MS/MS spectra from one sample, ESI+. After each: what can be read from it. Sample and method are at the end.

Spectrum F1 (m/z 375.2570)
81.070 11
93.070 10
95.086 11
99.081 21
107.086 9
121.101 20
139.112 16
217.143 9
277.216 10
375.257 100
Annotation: Fragments with one fitting formula: 139.112 C9H15O+, 121.101 C9H13+, 107.086 C8H11+, 99.081 C6H11O+, 95.086 C7H11+, 93.070 C7H9+, 81.070 C6H9+. Formula candidates: C20H39O4S+, score 0.38. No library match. tR 441 s.

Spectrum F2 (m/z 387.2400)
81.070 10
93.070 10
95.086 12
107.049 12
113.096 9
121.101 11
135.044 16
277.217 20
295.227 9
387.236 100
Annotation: Formula candidates: C21H31N4O3+, score 0.61. Top candidate: [M+H]+ of C21H30N4O3. If C21H31N4O3+: assigned ions: 277.217 C18H29O2+, 135.044 C8H7O2+, 121.101 C9H13+, 113.096 C7H13O+, 107.049 C7H7O+, 95.086 C7H11+, 93.070 C7H9+, 81.070 C6H9+. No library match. tR 501 s.

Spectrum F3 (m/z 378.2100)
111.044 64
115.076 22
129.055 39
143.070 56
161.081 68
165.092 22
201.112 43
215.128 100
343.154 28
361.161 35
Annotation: Fragments with one fitting formula: 165.092 C10H13O2+, 161.081 C7H13O4+, 143.070 C7H11O3+, 129.055 C6H9O3+, 115.076 C6H11O2+, 111.044 C6H7O2+. No formula scored well. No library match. tR 478 s.

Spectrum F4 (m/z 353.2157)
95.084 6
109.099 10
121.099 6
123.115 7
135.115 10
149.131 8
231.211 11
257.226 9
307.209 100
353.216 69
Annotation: Precursor loses CH2O2 to 307.209. Formula candidates: C20H33O3S+, score 0.28. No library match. tR 538 s.

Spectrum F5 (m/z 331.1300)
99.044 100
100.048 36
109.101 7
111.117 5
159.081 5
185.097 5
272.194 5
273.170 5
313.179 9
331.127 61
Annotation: Fragments with one fitting formula: 111.117 C8H15+, 109.101 C8H13+, 99.044 C5H7O2+. No formula scored well. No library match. tR 536 s.

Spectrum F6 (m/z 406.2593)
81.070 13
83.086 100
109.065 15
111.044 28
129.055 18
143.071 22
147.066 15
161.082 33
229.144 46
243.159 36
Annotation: Ion formula probably C23H36NO5+. tR 554 s.
Peak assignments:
- 243.159: C13H23O4+
- 229.144: C12H21O4+
- 161.082: C7H13O4+
- 147.066: C6H11O4+
- 143.071: C7H11O3+
- 129.055: C6H9O3+
- 111.044: C6H7O2+
- 109.065: C7H9O+
- 83.086: C6H11+
- 81.070: C6H9+

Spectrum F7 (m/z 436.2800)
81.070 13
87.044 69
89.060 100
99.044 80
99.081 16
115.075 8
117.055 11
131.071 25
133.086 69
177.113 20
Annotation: Ion formula probably C23H38N3O5+. A better scan would help confirm this. tR 406 s.
Peak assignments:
- 131.071: C6H11O3+
- 117.055: C5H9O3+
- 115.075: C6H11O2+
- 99.081: C6H11O+
- 99.044: C5H7O2+
- 87.044: C4H7O2+
- 81.070: C6H9+

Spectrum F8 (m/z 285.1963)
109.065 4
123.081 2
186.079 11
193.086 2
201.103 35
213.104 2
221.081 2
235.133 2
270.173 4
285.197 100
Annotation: Ion formula probably C18H25N2O+. tR 453 s.
Peak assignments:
- 285.197: C18H25N2O+ (precursor)
- 270.173: C17H22N2O+•
- 213.104: C13H13N2O+ (C5H12 lost)
- 201.103: C12H13N2O+ (C6H12 lost)
- 186.079: C11H10N2O+•
- 123.081: C8H11O+
- 109.065: C7H9O+

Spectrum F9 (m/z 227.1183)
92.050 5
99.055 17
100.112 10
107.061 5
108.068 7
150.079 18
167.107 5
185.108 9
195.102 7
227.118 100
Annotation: Ion formula probably C14H15N2O+. tR 449 s.
Peak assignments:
- 227.118: C14H15N2O+ (precursor)
- 185.108: C12H13N2+ (C2H2O lost)
- 150.079: C8H10N2O+•
- 108.068: C6H8N2+•
- 107.061: C6H7N2+
- 99.055: C4H7N2O+
- 92.050: C6H6N+

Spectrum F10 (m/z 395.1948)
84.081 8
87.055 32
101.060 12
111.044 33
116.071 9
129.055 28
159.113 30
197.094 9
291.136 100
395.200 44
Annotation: Fragments with one fitting formula: 159.113 C7H15N2O2+, 129.055 C6H9O3+, 116.071 C5H10NO2+, 111.044 C6H7O2+, 101.060 C5H9O2+, 87.055 C3H7N2O+, 84.081 C5H10N+. No formula scored well. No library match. tR 420 s.

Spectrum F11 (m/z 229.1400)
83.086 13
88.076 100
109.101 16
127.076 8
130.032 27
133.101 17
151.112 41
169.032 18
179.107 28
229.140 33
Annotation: No formula scored well. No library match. tR 445 s.

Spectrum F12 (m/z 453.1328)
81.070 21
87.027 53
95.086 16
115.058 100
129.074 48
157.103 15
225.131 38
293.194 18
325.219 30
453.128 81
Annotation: Fragments with one fitting formula: 95.086 C7H11+, 81.070 C6H9+. No formula scored well. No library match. tR 501 s.

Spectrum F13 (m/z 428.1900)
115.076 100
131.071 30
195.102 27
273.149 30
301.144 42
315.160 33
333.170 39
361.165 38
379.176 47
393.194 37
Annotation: Ion formula probably C18H31NNaO9+. Another ion of the same compound would help confirm this. tR 499 s.

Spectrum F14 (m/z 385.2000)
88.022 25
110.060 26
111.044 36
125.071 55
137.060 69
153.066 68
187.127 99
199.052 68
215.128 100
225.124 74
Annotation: Fragments with one fitting formula: 153.066 C7H9N2O2+, 125.071 C6H9N2O+, 111.044 C6H7O2+, 110.060 C6H8NO+. No formula scored well. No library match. tR 424 s.

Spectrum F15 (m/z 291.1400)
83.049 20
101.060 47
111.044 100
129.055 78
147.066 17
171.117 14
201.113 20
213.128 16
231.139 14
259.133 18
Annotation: Fragments with one fitting formula: 171.117 C13H15+, 111.044 C6H7O2+, 101.060 C5H9O2+, 83.049 C5H7O+. No formula scored well. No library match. tR 536 s.

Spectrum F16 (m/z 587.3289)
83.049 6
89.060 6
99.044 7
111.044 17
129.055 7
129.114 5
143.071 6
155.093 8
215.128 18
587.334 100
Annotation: Fragments with one fitting formula: 155.093 C6H11N4O+, 143.071 C7H11O3+, 129.114 C5H13N4+, 129.055 C6H9O3+, 111.044 C6H7O2+, 99.044 C5H7O2+, 89.060 C4H9O2+, 83.049 C5H7O+. Possible markers: 89.060 (polyethylene glycol unit). No formula scored well. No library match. tR 471 s.

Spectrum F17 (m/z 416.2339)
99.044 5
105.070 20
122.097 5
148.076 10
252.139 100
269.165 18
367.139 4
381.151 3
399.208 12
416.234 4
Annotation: C26H30N3O2+; most likely C26H29N3O2 as [M+H]+. No structure assigned. tR 403 s.
Chance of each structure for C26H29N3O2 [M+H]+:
- Molleurea A, O=C(NCCc1ccccc1)NCCc1ccccc1C(=O)NCCc1ccccc1 (0.46)
- NCCc1ccccc1C(=O)NCCc1ccccc1C(=O)NCCc1ccccc1 (in silico) (0.03)
- NCc1ccccc1CC(=O)NCCc1ccccc1C(=O)NCCc1ccccc1 (in silico) (0.03)
- other (0.48)
Peak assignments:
- 416.234: C26H30N3O2+ (precursor)
- 399.208: C26H27N2O2+ (NH3 lost)
- 269.165: C17H21N2O+
- 252.139: C17H18NO+
- 148.076: C9H10NO+
- 122.097: C8H12N+
- 105.070: C8H9+
- 99.044: C5H7O2+

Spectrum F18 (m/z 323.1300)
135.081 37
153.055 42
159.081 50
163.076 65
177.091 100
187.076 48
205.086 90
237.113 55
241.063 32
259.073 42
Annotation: Probably not a sample metabolite as such: calcium adduct ion, CaC13H28O4Cl+. tR 437 s.

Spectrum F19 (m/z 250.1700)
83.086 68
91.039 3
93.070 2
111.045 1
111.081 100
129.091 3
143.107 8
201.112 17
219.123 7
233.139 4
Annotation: Fragments with one fitting formula: 83.086 C6H11+. No formula scored well. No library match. tR 471 s.

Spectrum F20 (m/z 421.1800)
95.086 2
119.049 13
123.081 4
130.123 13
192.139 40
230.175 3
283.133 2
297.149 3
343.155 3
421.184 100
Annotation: Formula candidates: C21H29N2O5S+, score 0.68; C24H26ClN4O+, score 0.17. Top candidate: [M+H]+ of C21H28N2O5S. If C21H29N2O5S+: peaks explained: 343.155 C20H23O5+, 230.175 C12H24NO3+, 192.139 C12H18NO+, 130.123 C7H16NO+, 123.081 C8H11O+, 119.049 C8H7O+, 95.086 C7H11+. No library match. tR 468 s.

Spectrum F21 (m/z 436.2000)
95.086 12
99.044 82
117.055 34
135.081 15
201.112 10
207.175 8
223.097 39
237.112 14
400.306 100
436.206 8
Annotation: Fragments with one fitting formula: 135.081 C9H11O+, 117.055 C5H9O3+, 99.044 C5H7O2+, 95.086 C7H11+. No formula scored well. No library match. tR 470 s.

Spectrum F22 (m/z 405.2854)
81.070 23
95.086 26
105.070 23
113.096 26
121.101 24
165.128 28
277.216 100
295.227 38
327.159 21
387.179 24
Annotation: C21H41O7+; most likely C21H40O7 as [M+H]+. No structure assigned. Likely class: Fatty Acyls. A better scan would help confirm this. tR 459 s.
Peak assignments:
- 295.227: C18H31O3+
- 277.216: C18H29O2+
- 165.128: C11H17O+
- 121.101: C9H13+
- 113.096: C7H13O+
- 105.070: C8H9+
- 95.086: C7H11+
- 81.070: C6H9+

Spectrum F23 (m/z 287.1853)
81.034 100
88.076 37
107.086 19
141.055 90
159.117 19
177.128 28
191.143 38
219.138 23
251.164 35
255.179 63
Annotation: C15H27O5+; most likely C15H26O5 as [M+H]+. No structure assigned. A better scan would help confirm this. tR 471 s.
Peak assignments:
- 251.164: C15H23O3+ (2 H2O lost)
- 219.138: C14H19O2+ (CH8O3 lost)
- 191.143: C13H19O+ (C2H8O4 lost)
- 177.128: C12H17O+
- 159.117: C12H15+
- 141.055: C7H9O3+
- 107.086: C8H11+
- 81.034: C5H5O+

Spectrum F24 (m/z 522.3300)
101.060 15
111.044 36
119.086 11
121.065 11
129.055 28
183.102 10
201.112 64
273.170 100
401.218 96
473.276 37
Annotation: Fragments with one fitting formula: 129.055 C6H9O3+, 121.065 C8H9O+, 119.086 C9H11+, 111.044 C6H7O2+, 101.060 C5H9O2+. No formula scored well. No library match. tR 524 s.

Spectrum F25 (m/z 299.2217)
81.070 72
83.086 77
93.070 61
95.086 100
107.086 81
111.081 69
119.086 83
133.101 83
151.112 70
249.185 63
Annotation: C17H31O4+; most likely C17H30O4 as [M+H]+. No structure assigned. A better scan would help confirm this. tR 500 s.
Peak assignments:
- 249.185: C16H25O2+ (CH6O2 lost)
- 151.112: C10H15O+
- 133.101: C10H13+
- 119.086: C9H11+
- 111.081: C7H11O+
- 107.086: C8H11+
- 95.086: C7H11+
- 93.070: C7H9+
- 83.086: C6H11+
- 81.070: C6H9+

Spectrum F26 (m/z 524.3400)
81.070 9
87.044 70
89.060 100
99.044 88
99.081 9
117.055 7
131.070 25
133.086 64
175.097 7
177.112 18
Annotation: Fragments with one fitting formula: 133.086 C6H13O3+, 131.070 C6H11O3+, 117.055 C5H9O3+, 99.081 C6H11O+, 99.044 C5H7O2+, 89.060 C4H9O2+, 87.044 C4H7O2+, 81.070 C6H9+. Possible markers: 133.086 (polyethylene glycol unit), 89.060 (polyethylene glycol unit). No formula scored well. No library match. tR 423 s.

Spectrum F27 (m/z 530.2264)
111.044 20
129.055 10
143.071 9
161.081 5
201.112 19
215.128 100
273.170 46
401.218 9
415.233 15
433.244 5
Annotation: Ion formula probably C21H40NO12S+. tR 470 s.
Peak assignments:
- 433.244: C21H37O9+ (H3NO3S lost)
- 401.218: C20H33O8+
- 273.170: C14H25O5+
- 215.128: C11H19O4+
- 201.112: C10H17O4+
- 161.081: C7H13O4+
- 143.071: C7H11O3+
- 129.055: C6H9O3+
- 111.044: C6H7O2+

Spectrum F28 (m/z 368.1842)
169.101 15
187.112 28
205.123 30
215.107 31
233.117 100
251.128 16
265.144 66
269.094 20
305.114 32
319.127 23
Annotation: Probably not a sample metabolite as such: calcium adduct ion, CaC14H31N3O4Na+. tR 493 s.

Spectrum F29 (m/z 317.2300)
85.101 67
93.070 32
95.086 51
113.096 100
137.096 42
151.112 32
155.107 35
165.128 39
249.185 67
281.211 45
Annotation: Fragments with one fitting formula: 113.096 C7H13O+, 95.086 C7H11+, 93.070 C7H9+, 85.101 C6H13+. No formula scored well. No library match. tR 560 s.

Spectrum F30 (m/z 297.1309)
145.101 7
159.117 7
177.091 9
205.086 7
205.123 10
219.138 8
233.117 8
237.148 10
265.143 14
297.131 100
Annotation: Ion formula probably C13H22NaO6+. Another ion of the same compound would help confirm this. tR 497 s.
Peak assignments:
- 297.131: C13H22NaO6+ (precursor)
- 205.123: C13H17O2+ (H5NaO4 lost)
- 205.086: C12H13O3+ (CH9NaO3 lost)
- 177.091: C11H13O2+
- 159.117: C12H15+
- 145.101: C11H13+

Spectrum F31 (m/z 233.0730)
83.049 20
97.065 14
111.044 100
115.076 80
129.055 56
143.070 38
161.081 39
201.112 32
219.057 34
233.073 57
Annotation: Ion formula probably C13H14O2P+. A better scan would help confirm this. tR 432 s.

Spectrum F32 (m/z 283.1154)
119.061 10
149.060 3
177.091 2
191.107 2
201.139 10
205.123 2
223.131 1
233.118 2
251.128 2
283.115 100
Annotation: Composition C12H20NaO6+; not identified further. Another ion of the same compound would help confirm this. tR 462 s.

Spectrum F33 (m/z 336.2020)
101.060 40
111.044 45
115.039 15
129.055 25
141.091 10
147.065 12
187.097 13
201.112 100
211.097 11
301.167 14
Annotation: Ion formula probably C15H30NO7+. tR 442 s.
Chance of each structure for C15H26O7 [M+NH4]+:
- 5-[6-(4-hydroxybutoxy)-6-oxohexanoyl]oxypentanoic acid, O=C(O)CCCCOC(=O)CCCCC(=O)OCCCCO (0.15)
- 4-[5-(6-hydroxyhexanoyloxy)pentanoyloxy]butanoic acid, O=C(O)CCCOC(=O)CCCCOC(=O)CCCCCO (0.05)
- other (0.80)
Peak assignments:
- 201.112: C10H17O4+
- 187.097: C9H15O4+
- 147.065: C6H11O4+
- 141.091: C8H13O2+
- 129.055: C6H9O3+
- 115.039: C5H7O3+
- 111.044: C6H7O2+
- 101.060: C5H9O2+

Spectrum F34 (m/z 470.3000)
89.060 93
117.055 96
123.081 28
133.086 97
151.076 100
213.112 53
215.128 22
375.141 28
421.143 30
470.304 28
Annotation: Fragments with one fitting formula: 133.086 C6H13O3+, 123.081 C8H11O+, 117.055 C5H9O3+, 89.060 C4H9O2+. Possible markers: 133.086 (polyethylene glycol unit), 89.060 (polyethylene glycol unit). No formula scored well. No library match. tR 409 s.

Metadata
Source given for the study: environmental samples
Instrument: Q Exactive
Extract: solid-phase extraction (PPL)
Setting: coral reef, Moorea
Material: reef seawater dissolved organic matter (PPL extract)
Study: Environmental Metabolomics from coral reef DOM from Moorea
